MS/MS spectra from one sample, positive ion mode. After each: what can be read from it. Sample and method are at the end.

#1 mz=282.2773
95.085 = 8 = C7H11+ loss of C11H25NO / 97.101 = 12 = C7H13+ loss of C11H23NO / 100.075 = 6 = C5H10NO+ loss of C13H26 / 109.101 = 7 = C8H13+ loss of C10H23NO / 111.080 = 5 = C7H11O+ loss of C11H25N / 111.117 = 9 = C8H15+ loss of C10H21NO / 114.091 = 10 = C6H12NO+ loss of C12H24 / 121.101 = 7 = C9H13+ loss of C9H23NO / 123.117 = 5 = C9H15+ loss of C9H21NO / 125.096 = 5 = C8H13O+ loss of C10H23N / 128.107 = 8 = C7H14NO+ loss of C11H22 / 135.117 = 11 = C10H15+ loss of C8H21NO / 139.112 = 5 = C9H15O+ loss of C9H21N / 142.122 = 6 = C8H16NO+ loss of C10H20 / 149.132 = 10 = C11H17+ loss of C7H19NO / 156.138 = 5 = C9H18NO+ loss of C9H18 / 163.148 = 7 / 170.154 = 4 = C10H20NO+ loss of C8H16 / 177.164 = 5 / 247.242 = 34 = C18H31+ loss of H2O + NH3 / 265.252 = 32 = C18H33O+ loss of NH3 / 282.279 = 100 = precursor
Call: Tentatively the lipid FA 18:1 amide (C18H35NO, [M+H]+). (p = 0.61). Retention 4350 s.

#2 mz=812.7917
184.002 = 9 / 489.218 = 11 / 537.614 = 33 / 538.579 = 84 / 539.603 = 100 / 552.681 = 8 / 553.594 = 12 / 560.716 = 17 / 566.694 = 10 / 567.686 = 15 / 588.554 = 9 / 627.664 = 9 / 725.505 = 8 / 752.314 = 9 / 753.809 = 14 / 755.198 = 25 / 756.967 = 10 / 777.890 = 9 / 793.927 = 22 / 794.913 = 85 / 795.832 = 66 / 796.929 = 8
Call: Best ion formula, uncertain: C51H104NO5+. The selected precursor is its M+2 isotope peak. Retention 4351 s.

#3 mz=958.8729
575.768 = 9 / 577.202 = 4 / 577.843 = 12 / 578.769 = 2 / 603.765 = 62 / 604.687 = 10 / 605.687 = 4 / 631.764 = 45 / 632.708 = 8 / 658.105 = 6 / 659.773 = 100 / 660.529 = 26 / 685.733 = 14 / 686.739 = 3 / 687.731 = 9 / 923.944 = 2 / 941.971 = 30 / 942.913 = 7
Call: Best ion formula, uncertain: C61H116NO6+. Retention 4353 s.

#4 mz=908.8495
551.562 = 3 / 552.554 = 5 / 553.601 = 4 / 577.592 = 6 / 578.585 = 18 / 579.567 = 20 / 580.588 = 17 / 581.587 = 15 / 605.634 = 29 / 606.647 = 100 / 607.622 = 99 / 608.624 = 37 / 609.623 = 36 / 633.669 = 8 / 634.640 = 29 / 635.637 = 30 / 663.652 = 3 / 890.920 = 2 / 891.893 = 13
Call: Best ion formula, uncertain: C57H112NO6+. The selected precursor is its M+2 isotope peak. Retention 4355 s.

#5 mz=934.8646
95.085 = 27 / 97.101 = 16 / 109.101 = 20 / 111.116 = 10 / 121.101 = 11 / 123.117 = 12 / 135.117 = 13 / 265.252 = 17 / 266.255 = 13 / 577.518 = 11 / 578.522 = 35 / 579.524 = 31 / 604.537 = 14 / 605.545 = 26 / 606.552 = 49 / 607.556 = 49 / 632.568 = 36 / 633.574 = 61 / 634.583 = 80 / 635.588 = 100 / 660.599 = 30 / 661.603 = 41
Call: Composition C59H114NO6+; not identified further. The selected precursor is its M+2 isotope peak. Retention 4355 s.

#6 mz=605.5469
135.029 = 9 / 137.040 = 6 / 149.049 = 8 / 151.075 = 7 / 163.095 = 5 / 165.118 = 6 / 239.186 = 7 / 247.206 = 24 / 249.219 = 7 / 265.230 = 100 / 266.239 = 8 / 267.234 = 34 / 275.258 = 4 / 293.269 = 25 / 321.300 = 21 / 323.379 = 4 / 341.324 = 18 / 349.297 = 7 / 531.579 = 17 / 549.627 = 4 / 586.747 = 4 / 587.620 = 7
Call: Best ion formula, uncertain: C39H73O4+. A better scan would help confirm this. Retention 4356 s.

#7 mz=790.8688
282.316 = 2 / 294.316 = 2 / 296.331 = 11 = C20H42N+ / 297.335 = 2 / 478.535 = 2 / 506.566 = 3 = C35H72N+ / 520.582 = 5 = C36H74N+ / 521.586 = 2 / 534.597 = 63 = C37H76N+ / 535.601 = 25 / 536.604 = 4 / 538.592 = 6 = C36H76NO+ / 539.596 = 2 / 562.628 = 5 = C39H80N+ / 563.632 = 2 / 772.864 = 15 = C54H110N+ loss of H2O / 773.868 = 9 / 774.872 = 2 / 790.874 = 100 = precursor
Call: [M+H]+ of C54H111NO; a weak lead is N,N-dioctadecyloctadecan-1-amine oxide, CCCCCCCCCCCCCCCCCC[N+]([O-])(CCCCCCCCCCCCCCCCCC)CCCCCCCCCCCCCCCCCC or something close to it. (p = 0.59). Retention 4356 s.
Structure candidates for C54H111NO [M+H]+, most likely first: N,N-dioctadecyloctadecan-1-amine oxide, CCCCCCCCCCCCCCCCCC[N+]([O-])(CCCCCCCCCCCCCCCCCC)CCCCCCCCCCCCCCCCCC, p=59%; none of these, p=41%

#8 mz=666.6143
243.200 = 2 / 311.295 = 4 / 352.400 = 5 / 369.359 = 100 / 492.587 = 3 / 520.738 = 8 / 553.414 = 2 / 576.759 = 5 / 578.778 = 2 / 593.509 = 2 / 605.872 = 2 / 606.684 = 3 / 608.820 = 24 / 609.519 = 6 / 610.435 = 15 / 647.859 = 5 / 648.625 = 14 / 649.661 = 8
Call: Best ion formula, uncertain: C45H80NO2+. Class: Steroids and steroid derivatives. (p = 0.88). Retention 4360 s.

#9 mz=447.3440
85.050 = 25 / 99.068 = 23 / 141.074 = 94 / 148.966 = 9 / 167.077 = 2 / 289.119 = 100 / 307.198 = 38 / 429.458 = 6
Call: Best ion formula, uncertain: C28H47O4+. A better scan would help confirm this. Some main peaks are unassigned, so the spectrum may be mixed. Retention 4361 s.

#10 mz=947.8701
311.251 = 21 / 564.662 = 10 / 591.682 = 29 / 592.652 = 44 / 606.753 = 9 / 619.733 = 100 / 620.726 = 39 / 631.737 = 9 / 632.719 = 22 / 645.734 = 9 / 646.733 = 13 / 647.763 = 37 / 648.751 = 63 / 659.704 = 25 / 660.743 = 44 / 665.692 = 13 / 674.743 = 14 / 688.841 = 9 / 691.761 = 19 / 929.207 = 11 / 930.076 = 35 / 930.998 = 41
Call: Best ion formula, uncertain: C59H115N2O6+. This ion alone may not settle the call. Retention 4362 s.

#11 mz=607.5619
95.085 = 12 = C7H11+ / 96.089 = 1 / 97.101 = 7 = C7H13+ / 109.101 = 9 = C8H13+ / 110.104 = 1 / 111.117 = 5 = C8H15+ / 121.101 = 1 = C9H13+ / 123.117 = 6 = C9H15+ / 125.132 = 1 = C9H17+ / 135.117 = 2 = C10H15+ / 137.132 = 4 = C10H17+ / 151.148 = 2 = C11H19+ / 239.237 = 2 = C16H31O+ / 247.240 = 1 / 249.258 = 1 = C18H33+ / 265.252 = 2 = C18H33O+ / 266.256 = 2 / 267.268 = 5 = C18H35O+ / 282.315 = 1 / 300.326 = 2 / 356.389 = 2 / 607.564 = 100 = precursor
Call: Composition C39H75O4+; not identified further. Class: Glycerolipids. (p = 1.00). Retention 4362 s.

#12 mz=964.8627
95.085 = 14 = C7H11+ / 265.252 = 12 = C18H33O+ / 575.499 = 11 / 597.484 = 20 / 599.496 = 12 / 603.534 = 30 = C39H71O4+ / 625.516 = 40 = C41H69O4+ / 626.519 = 15 / 627.531 = 13 / 631.562 = 14 / 653.547 = 24 = C43H73O4+ / 654.548 = 12 / 657.580 = 20 = C43H77O4+ / 659.596 = 71 = C43H79O4+ / 660.599 = 36 / 661.614 = 12 = C43H81O4+ / 679.560 = 29 / 681.578 = 100 = C45H77O4+ / 682.581 = 38 / 685.610 = 13 = C45H81O4+ / 707.593 = 16 / 709.610 = 12 = C47H81O4+
Call: Best ion formula, uncertain: C63H114NO5+. A better scan would help confirm this. (p = 0.73). Retention 4363 s.

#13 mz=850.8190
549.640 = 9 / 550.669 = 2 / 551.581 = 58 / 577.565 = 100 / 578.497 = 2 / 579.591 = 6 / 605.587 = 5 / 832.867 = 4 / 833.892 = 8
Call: Best ion formula, uncertain: C54H108NO5+. A better scan would help confirm this. Retention 4365 s.

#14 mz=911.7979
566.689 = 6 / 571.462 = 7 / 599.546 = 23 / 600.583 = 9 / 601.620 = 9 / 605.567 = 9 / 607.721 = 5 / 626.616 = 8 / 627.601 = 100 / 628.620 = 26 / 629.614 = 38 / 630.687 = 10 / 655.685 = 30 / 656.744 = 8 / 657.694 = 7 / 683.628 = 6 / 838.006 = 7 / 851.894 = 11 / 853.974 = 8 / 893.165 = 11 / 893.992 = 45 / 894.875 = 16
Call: Composition C57H108NaO6+; not identified further. A better scan would help confirm this. Retention 4369 s.

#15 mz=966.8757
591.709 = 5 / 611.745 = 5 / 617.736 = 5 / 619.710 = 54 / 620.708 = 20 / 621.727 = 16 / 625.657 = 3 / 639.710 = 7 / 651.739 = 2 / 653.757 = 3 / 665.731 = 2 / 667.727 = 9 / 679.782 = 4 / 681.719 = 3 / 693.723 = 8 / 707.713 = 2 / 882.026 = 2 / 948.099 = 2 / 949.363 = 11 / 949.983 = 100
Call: Best ion formula, uncertain: C63H116NO5+. This ion alone may not settle the call. Retention 4372 s.

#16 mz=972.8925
575.570 = 6 / 577.702 = 3 / 589.638 = 24 / 591.663 = 6 / 603.641 = 35 = C42H83O+ / 605.645 = 5 / 617.647 = 18 / 619.701 = 3 / 631.704 = 9 / 633.654 = 3 / 645.679 = 14 / 659.712 = 20 / 671.723 = 12 / 673.723 = 100 = C47H93O+ / 675.729 = 3 / 685.727 = 5 / 687.743 = 23 / 699.699 = 7 = C48H91O2+ / 701.761 = 8 / 938.090 = 3 / 955.106 = 4 / 955.985 = 37
Call: Best ion formula, uncertain: C62H118NO6+. Retention 4374 s.

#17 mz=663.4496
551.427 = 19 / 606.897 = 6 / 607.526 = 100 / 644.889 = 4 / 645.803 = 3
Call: Composition C42H64O4P+; not identified further. A better scan would help confirm this. Some main peaks are unassigned, so the spectrum may be mixed. Retention 4375 s.

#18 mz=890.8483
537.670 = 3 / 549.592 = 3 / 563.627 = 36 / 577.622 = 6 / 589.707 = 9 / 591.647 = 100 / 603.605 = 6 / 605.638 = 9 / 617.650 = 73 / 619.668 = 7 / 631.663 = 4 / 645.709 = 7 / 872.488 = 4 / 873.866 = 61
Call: Best ion formula, uncertain: C57H112NO5+. A better scan would help confirm this. Retention 4379 s.

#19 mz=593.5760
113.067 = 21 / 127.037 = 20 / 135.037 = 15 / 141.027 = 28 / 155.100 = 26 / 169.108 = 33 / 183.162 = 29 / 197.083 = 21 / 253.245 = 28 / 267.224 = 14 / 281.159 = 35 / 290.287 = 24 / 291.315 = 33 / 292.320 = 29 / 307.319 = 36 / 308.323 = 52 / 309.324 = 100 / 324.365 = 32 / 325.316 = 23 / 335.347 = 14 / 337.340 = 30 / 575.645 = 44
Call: Fragments with one fitting formula: 169.108 C7H13N4O+. Formula: undetermined. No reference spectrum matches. Retention 4384 s.

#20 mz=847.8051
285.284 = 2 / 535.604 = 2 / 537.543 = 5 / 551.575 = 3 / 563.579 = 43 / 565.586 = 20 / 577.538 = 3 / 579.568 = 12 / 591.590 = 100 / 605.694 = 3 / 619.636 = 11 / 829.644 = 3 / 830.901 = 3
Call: Best ion formula, uncertain: C55H107O5+. A better scan would help confirm this. Retention 4386 s.

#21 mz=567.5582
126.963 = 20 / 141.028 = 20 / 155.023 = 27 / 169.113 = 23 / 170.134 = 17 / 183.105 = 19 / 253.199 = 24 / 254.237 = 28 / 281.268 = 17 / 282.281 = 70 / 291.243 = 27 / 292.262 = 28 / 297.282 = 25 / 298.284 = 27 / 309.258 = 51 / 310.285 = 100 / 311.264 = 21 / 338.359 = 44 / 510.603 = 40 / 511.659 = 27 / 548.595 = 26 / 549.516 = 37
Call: Best ion formula, uncertain: C39H71N2+. A better scan would help confirm this. Retention 4386 s.

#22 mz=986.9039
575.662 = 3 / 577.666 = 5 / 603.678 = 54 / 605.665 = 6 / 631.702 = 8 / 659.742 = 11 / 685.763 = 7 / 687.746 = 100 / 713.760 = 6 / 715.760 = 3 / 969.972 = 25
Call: Best ion formula, uncertain: C63H120NO6+. A better scan would help confirm this. Retention 4389 s.

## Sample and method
Source: Homo sapiens
Acquired on: LTQ Orbitrap Velos
Treatment: MERS-CoV delta35 mutant infection
Time: 18 hours
Material: Calu-3 2B4 cells
Method: lipidomics, positive mode
Title: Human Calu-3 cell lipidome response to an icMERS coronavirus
